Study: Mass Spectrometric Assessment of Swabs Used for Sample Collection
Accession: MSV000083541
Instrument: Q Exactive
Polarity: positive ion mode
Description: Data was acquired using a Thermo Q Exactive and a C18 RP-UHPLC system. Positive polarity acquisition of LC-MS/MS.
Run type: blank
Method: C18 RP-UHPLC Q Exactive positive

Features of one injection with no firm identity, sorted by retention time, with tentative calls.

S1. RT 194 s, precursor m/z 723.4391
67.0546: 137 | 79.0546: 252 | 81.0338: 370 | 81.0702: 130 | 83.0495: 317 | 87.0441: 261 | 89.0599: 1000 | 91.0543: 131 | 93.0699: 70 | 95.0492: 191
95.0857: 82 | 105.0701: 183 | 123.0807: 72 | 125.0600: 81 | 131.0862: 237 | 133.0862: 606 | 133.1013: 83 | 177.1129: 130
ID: Best ion formula, uncertain: C32H67O17+. This ion alone may not settle the call. Confidence 0.70.
Assigned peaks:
67.0546 = C5H7+
79.0546 = C6H7+
81.0338 = C5H5O+
81.0702 = C6H9+
83.0495 = C5H7O+
87.0441 = C4H7O2+
89.0599 = C4H9O2+
91.0543 = C7H7+
93.0699 = C7H9+
95.0492 = C6H7O+
95.0857 = C7H11+
105.0701 = C8H9+
123.0807 = C8H11O+
125.0600 = C7H9O2+
131.0862 = C10H11+
133.0862 = C6H13O3+
133.1013 = C10H13+
177.1129 = C8H17O4+

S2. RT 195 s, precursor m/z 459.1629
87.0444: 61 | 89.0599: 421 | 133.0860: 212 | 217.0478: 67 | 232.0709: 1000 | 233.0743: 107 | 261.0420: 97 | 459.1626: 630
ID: [M+Na]+ of C22H28O9; best candidate, uncertain: COc1cc(C(O)C(CO)Oc2c(OC)cc(C=CCO)cc2OC)cc(OC)c1O. Confidence 0.51.
Assigned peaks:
87.0444 = C4H7O2+
89.0599 = C4H9O2+
133.0860 = C6H13O3+
217.0478 = C10H10NaO4+
232.0709 = C11H13NaO4+•
459.1626 = C22H28NaO9+ precursor
Structure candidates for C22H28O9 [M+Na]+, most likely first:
COc1cc(C(O)C(CO)Oc2c(OC)cc(C=CCO)cc2OC)cc(OC)c1O 51%
not listed 49%

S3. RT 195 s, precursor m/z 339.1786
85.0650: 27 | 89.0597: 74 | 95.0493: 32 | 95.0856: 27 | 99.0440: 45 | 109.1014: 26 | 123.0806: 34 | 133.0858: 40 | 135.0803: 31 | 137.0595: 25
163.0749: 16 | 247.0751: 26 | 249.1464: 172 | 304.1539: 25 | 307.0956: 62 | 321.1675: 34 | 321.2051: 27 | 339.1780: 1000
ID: Losses from the precursor: H2O to 321.1675. Low-mass fragments fit 123.0806 C8H11O+, 109.1014 C8H13+, 99.0440 C5H7O2+, 95.0856 C7H11+, 95.0493 C6H7O+, 89.0597 C4H9O2+, 85.0650 C5H9O+. Possible markers: 89.0597 (polyethylene glycol unit).

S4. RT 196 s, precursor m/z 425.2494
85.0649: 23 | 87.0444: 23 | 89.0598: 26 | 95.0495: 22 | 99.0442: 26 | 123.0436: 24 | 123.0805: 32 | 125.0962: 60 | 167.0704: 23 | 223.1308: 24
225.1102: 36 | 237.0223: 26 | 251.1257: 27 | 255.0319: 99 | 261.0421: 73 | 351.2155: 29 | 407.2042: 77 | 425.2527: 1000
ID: Low-mass fragments fit 125.0962 C8H13O+, 123.0805 C8H11O+, 99.0442 C5H7O2+, 95.0495 C6H7O+, 89.0598 C4H9O2+, 87.0444 C4H7O2+, 85.0649 C5H9O+. Possible markers: 89.0598 (polyethylene glycol unit).

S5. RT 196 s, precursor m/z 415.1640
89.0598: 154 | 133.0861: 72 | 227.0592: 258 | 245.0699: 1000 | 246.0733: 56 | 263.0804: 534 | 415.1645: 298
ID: Tentative formulas, best first: C16H33O8P2+, score 0.51; C17H27N4O6S+, score 0.17. If right, neutral C16H32O8P2, [M+H]+. If C16H33O8P2+: peaks explained: 263.0804 C7H21O6P2+, 245.0699 C7H19O5P2+, 227.0592 C7H17O4P2+, 133.0861 C6H13O3+, 89.0598 C4H9O2+.

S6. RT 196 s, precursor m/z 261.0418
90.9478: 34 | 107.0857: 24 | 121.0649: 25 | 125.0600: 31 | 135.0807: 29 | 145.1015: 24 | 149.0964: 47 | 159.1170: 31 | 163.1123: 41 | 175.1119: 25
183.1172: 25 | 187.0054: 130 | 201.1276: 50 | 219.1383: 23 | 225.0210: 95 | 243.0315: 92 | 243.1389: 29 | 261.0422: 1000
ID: Likely iron adduct ion: FeC9H17O5+. Confidence 0.73.

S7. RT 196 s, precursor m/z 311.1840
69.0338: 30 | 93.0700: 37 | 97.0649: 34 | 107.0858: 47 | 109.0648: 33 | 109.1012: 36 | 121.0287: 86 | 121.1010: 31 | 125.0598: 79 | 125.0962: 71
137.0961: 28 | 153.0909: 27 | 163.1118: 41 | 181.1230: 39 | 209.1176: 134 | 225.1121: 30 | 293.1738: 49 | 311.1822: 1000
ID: Losses from the precursor: H2O to 293.1738. Tentative formulas, best first: C17H27O5+, score 0.86. If C17H27O5+: peaks explained: 293.1738 C17H25O4+, 225.1121 C12H17O4+, 209.1176 C12H17O3+, 181.1230 C11H17O2+, 163.1118 C11H15O+, 153.0909 C9H13O2+, 137.0961 C9H13O+, 125.0962 C8H13O+, 125.0598 C7H9O2+, 121.1010 C9H13+, 121.0287 C7H5O2+, 109.1012 C8H13+, 109.0648 C7H9O+, 107.0858 C8H11+, 97.0649 C6H9O+, 93.0700 C7H9+, 69.0338 C4H5O+. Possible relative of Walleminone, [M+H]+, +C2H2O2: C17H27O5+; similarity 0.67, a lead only.

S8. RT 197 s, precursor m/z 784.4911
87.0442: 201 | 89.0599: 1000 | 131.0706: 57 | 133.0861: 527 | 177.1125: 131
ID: [M+NH4]+ of C34H70O18, probably HO-PEG17-OH, OCCOCCOCCOCCOCCOCCOCCOCCOCCOCCOCCOCCOCCOCCOCCOCCOCCO. Confidence 0.87.
Assigned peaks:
87.0442 = C4H7O2+
89.0599 = C4H9O2+
131.0706 = C6H11O3+
133.0861 = C6H13O3+
177.1125 = C8H17O4+
Structure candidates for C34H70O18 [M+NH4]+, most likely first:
HO-PEG17-OH, OCCOCCOCCOCCOCCOCCOCCOCCOCCOCCOCCOCCOCCOCCOCCOCCOCCO 87%
not listed 13%

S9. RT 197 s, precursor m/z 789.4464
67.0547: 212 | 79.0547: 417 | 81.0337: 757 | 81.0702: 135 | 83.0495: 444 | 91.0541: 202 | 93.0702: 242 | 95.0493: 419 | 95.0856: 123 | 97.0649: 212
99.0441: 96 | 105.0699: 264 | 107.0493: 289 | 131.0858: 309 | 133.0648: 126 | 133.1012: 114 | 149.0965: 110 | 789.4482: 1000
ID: [M+Na]+ of C34H70O18, probably HO-PEG17-OH, OCCOCCOCCOCCOCCOCCOCCOCCOCCOCCOCCOCCOCCOCCOCCOCCOCCO. This ion alone may not settle the call. Confidence 0.78.
Assigned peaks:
67.0547 = C5H7+
79.0547 = C6H7+
81.0337 = C5H5O+
81.0702 = C6H9+
83.0495 = C5H7O+
91.0541 = C7H7+
93.0702 = C7H9+
95.0493 = C6H7O+
95.0856 = C7H11+
97.0649 = C6H9O+
99.0441 = C5H7O2+
105.0699 = C8H9+
107.0493 = C7H7O+
131.0858 = C10H11+
133.0648 = C9H9O+
133.1012 = C10H13+
149.0965 = C10H13O+
789.4482 = C34H70NaO18+ precursor

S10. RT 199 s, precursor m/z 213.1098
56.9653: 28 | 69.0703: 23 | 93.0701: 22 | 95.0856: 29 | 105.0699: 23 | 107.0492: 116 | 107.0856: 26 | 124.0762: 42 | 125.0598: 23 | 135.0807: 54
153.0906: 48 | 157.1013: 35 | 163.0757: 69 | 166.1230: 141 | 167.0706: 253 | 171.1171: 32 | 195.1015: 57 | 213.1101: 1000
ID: Low-mass fragments fit 69.0703 C5H9+.

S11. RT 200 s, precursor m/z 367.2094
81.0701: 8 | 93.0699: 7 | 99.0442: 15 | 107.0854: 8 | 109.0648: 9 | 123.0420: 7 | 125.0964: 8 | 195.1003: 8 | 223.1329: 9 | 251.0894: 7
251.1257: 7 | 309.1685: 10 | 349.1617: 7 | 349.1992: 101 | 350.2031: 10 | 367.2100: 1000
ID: Ion C18H32NaO6+, likely [M+Na]+ of C18H32O6; structure open. Confidence 0.87.
Assigned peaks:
81.0701 = C6H9+
93.0699 = C7H9+
99.0442 = C5H7O2+
107.0854 = C8H11+
109.0648 = C7H9O+
123.0420 = C5H8NaO2+
125.0964 = C8H13O+
195.1003 = C9H16NaO3+
223.1329 = C13H19O3+
251.0894 = C11H16NaO5+
251.1257 = C12H20NaO4+
309.1685 = C15H26NaO5+ (loss of C3H6O)
349.1992 = C18H30NaO5+ (loss of H2O)
367.2100 = C18H32NaO6+ precursor
Structure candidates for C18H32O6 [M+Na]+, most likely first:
delta14-9-PhytoF, CCC(O)C=CC(O)C1CC(O)C(CCCCCCCC(=O)O)O1 9%
delta10-13-PhytoF, CCC1OC(C(O)C=CC(O)CCCCCCCC(=O)O)CC1O 5%
FA 18:2+4O, CCC(O)C1CC(O)C(C=CC(O)CCCCCCCC(=O)O)O1 4%
delta14-10-PhytoF, CCC(O)C=CC1OC(C(O)CCCCCCCC(=O)O)CC1O 3%
not listed 79%

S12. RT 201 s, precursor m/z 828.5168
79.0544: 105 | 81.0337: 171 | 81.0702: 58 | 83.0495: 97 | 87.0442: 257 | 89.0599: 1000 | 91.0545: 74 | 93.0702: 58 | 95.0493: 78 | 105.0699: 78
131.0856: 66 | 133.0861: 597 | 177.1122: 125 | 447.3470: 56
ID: [M+NH4]+ of C36H74O19; best candidate, uncertain: OCCOCCOCCOCCOCCOCCOCCOCCOCCOCCOCCOCCOCCOCCOCCOCCOCCOCCO. Likely class: Organooxygen compounds. Confidence 0.65.
Assigned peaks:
79.0544 = C6H7+
81.0337 = C5H5O+
81.0702 = C6H9+
83.0495 = C5H7O+
87.0442 = C4H7O2+
89.0599 = C4H9O2+
91.0545 = C7H7+
93.0702 = C7H9+
95.0493 = C6H7O+
105.0699 = C8H9+
131.0856 = C10H11+
133.0861 = C6H13O3+
177.1122 = C8H17O4+
447.3470 = C28H47O4+
Structure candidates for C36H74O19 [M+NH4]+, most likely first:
OCCOCCOCCOCCOCCOCCOCCOCCOCCOCCOCCOCCOCCOCCOCCOCCOCCOCCO 65%
not listed 35%

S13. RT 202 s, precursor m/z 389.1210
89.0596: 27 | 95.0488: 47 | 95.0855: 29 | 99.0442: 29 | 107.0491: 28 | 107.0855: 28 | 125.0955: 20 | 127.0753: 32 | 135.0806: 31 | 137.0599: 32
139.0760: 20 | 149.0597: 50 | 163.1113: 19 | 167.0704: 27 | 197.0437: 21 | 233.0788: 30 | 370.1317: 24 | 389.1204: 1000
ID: Low-mass fragments fit 139.0760 C8H11O2+, 135.0806 C9H11O+, 107.0855 C8H11+, 107.0491 C7H7O+, 99.0442 C5H7O2+, 95.0855 C7H11+, 89.0596 C4H9O2+. Possible markers: 89.0596 (polyethylene glycol unit). Tentative formulas, best first: C20H21O8+, score 0.15.

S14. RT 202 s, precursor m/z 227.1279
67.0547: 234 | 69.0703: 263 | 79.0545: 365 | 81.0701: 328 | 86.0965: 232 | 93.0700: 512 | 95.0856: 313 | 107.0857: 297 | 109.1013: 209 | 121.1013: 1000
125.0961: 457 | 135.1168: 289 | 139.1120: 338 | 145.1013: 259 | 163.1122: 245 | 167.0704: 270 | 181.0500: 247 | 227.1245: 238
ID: Losses from the precursor: CH2O2 + H2O to 163.1122, C5H8O4 to 95.0856, C6H10O4 to 81.0701. Low-mass fragments fit 163.1122 C11H15O+, 139.1120 C9H15O+, 135.1168 C10H15+, 125.0961 C8H13O+, 121.1013 C9H13+, 109.1013 C8H13+, 107.0857 C8H11+, 95.0856 C7H11+, 93.0700 C7H9+, 86.0965 C5H12N+, 81.0701 C6H9+, 79.0545 C6H7+, 69.0703 C5H9+, 67.0547 C5H7+. Possible markers: 86.0965 (leucine or isoleucine immonium).

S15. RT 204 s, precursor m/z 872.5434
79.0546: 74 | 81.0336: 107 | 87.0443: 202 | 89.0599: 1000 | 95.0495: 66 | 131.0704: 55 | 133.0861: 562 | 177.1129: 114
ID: [M+NH4]+ of C38H78O20, probably OCCOCCOCCOCCOCCOCCOCCOCCOCCOCCOCCOCCOCCOCCOCCOCCOCCOCCOCCO. Likely class: Organooxygen compounds. Confidence 0.71.
Assigned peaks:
79.0546 = C6H7+
81.0336 = C5H5O+
87.0443 = C4H7O2+
89.0599 = C4H9O2+
95.0495 = C6H7O+
131.0704 = C6H11O3+
133.0861 = C6H13O3+
177.1129 = C8H17O4+
Structure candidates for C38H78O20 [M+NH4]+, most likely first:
OCCOCCOCCOCCOCCOCCOCCOCCOCCOCCOCCOCCOCCOCCOCCOCCOCCOCCOCCO 71%
not listed 29%

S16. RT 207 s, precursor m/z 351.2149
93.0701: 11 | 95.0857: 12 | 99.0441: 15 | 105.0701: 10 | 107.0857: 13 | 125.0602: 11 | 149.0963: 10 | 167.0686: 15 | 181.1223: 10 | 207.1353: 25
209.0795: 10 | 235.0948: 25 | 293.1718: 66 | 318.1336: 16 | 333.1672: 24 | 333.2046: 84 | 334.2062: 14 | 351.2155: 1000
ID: Ion C18H32NaO5+, likely [M+Na]+ of C18H32O5; structure open. Confidence 0.89.
Assigned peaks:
93.0701 = C7H9+
95.0857 = C7H11+
99.0441 = C5H7O2+
105.0701 = C8H9+
107.0857 = C8H11+
125.0602 = C7H9O2+
149.0963 = C10H13O+
167.0686 = C7H12NaO3+
181.1223 = C11H17O2+
207.1353 = C11H20NaO2+
209.0795 = C9H14NaO4+
235.0948 = C11H16NaO4+
293.1718 = C15H26NaO4+ (loss of C3H6O)
333.2046 = C18H30NaO4+ (loss of H2O)
351.2155 = C18H32NaO5+ precursor

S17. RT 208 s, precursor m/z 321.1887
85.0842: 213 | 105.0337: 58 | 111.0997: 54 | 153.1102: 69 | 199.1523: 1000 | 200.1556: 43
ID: Tentative formulas, best first: C19H29O2S+, score 0.25.

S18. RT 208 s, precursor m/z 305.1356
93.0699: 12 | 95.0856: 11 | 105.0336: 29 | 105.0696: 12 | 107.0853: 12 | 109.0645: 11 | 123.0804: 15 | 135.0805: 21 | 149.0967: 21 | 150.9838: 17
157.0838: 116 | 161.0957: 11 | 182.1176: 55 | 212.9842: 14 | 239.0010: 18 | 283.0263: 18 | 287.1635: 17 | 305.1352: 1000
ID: Ion C15H22NaO5+, likely [M+Na]+ of C15H22O5; structure open. Confidence 0.73.
Assigned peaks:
93.0699 = C7H9+
95.0856 = C7H11+
105.0336 = C7H5O+
105.0696 = C8H9+
107.0853 = C8H11+
109.0645 = C7H9O+
123.0804 = C8H11O+
135.0805 = C9H11O+
149.0967 = C10H13O+
157.0838 = C6H14NaO3+
161.0957 = C11H13O+
305.1352 = C15H22NaO5+ precursor

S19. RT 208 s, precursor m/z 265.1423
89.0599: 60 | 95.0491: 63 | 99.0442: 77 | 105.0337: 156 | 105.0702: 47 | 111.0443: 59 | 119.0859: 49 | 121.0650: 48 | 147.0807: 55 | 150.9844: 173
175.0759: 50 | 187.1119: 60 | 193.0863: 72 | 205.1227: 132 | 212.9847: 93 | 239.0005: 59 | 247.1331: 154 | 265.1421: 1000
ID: Ion formula C15H21O4+; adduct and structure open. A better scan would help confirm this. Confidence 0.96.
Assigned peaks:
95.0491 = C6H7O+
99.0442 = C5H7O2+
105.0337 = C7H5O+
105.0702 = C8H9+
111.0443 = C6H7O2+
119.0859 = C9H11+
121.0650 = C8H9O+
147.0807 = C10H11O+
175.0759 = C11H11O2+ (loss of C4H10O2)
187.1119 = C13H15O+ (loss of C2H6O3)
193.0863 = C11H13O3+ (loss of C4H8O)
205.1227 = C13H17O2+ (loss of C2H4O2)
247.1331 = C15H19O3+ (loss of H2O)
265.1421 = C15H21O4+ precursor

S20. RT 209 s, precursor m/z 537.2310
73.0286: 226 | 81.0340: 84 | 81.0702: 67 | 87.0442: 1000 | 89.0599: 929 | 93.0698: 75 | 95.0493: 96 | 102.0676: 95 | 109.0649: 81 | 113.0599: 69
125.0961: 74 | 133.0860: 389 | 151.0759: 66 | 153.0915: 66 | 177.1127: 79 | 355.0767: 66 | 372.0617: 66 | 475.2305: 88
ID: Low-mass fragments fit 153.0915 C9H13O2+, 151.0759 C9H11O2+, 133.0860 C6H13O3+, 125.0961 C8H13O+, 113.0599 C6H9O2+, 109.0649 C7H9O+, 95.0493 C6H7O+, 93.0698 C7H9+, 89.0599 C4H9O2+, 87.0442 C4H7O2+, 81.0702 C6H9+, 81.0340 C5H5O+, 73.0286 C3H5O2+. Possible markers: 133.0860 (polyethylene glycol unit), 89.0599 (polyethylene glycol unit).

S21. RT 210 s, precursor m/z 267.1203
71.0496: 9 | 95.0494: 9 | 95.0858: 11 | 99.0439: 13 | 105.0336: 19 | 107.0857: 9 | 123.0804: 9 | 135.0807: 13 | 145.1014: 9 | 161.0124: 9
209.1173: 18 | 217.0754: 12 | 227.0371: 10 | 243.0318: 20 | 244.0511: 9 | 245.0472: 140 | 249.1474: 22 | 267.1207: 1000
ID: Best ion formula, uncertain: C12H20NaO5+. This ion alone may not settle the call.

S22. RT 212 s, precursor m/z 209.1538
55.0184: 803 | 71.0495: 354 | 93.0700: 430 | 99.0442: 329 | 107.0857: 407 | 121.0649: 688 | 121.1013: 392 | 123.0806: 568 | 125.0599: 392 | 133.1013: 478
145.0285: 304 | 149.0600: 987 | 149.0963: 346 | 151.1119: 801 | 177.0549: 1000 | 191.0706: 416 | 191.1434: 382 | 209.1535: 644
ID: Ion formula C13H21O2+; adduct and structure open. Confidence 1.00.
Assigned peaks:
55.0184 = C3H3O+
71.0495 = C4H7O+
93.0700 = C7H9+
99.0442 = C5H7O2+
107.0857 = C8H11+
121.0649 = C8H9O+ (loss of C5H12O)
121.1013 = C9H13+ (loss of C4H8O2)
123.0806 = C8H11O+ (loss of C5H10O)
125.0599 = C7H9O2+ (loss of C6H12)
133.1013 = C10H13+ (loss of C3H8O2)
149.0963 = C10H13O+ (loss of C3H8O)
151.1119 = C10H15O+ (loss of C3H6O)
191.1434 = C13H19O+ (loss of H2O)
209.1535 = C13H21O2+ precursor

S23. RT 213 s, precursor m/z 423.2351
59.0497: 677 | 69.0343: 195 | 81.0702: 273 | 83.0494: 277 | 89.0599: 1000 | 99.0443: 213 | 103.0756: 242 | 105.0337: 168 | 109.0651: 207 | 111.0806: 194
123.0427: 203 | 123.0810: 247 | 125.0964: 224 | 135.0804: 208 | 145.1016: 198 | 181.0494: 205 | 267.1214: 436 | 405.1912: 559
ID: Low-mass fragments fit 145.1016 C11H13+, 135.0804 C9H11O+, 125.0964 C8H13O+, 123.0810 C8H11O+, 111.0806 C7H11O+, 109.0651 C7H9O+, 103.0756 C5H11O2+, 99.0443 C5H7O2+, 89.0599 C4H9O2+, 83.0494 C5H7O+, 81.0702 C6H9+, 69.0343 C4H5O+, 59.0497 C3H7O+. Possible markers: 89.0599 (polyethylene glycol unit).

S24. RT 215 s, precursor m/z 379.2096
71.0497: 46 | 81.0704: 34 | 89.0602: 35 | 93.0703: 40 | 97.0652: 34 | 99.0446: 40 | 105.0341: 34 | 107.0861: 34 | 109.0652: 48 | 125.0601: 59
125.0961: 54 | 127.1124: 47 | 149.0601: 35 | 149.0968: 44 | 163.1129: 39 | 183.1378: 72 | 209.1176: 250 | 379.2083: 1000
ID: Low-mass fragments fit 149.0968 C10H13O+, 127.1124 C8H15O+, 125.0961 C8H13O+, 125.0601 C7H9O2+, 109.0652 C7H9O+, 107.0861 C8H11+, 99.0446 C5H7O2+, 97.0652 C6H9O+, 93.0703 C7H9+, 89.0602 C4H9O2+, 81.0704 C6H9+, 71.0497 C4H7O+.

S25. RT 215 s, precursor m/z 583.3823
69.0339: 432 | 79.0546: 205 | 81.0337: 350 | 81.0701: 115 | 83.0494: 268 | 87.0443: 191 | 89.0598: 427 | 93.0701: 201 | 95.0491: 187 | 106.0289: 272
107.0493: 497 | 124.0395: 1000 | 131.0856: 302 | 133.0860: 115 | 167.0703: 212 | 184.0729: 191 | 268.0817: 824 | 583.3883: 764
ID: Low-mass fragments fit 133.0860 C6H13O3+, 131.0856 C10H11+, 124.0395 C6H6NO2+, 107.0493 C7H7O+, 95.0491 C6H7O+, 93.0701 C7H9+, 89.0598 C4H9O2+, 87.0443 C4H7O2+, 83.0494 C5H7O+, 81.0701 C6H9+, 81.0337 C5H5O+, 79.0546 C6H7+, 69.0339 C4H5O+. Possible markers: 89.0598 (polyethylene glycol unit).
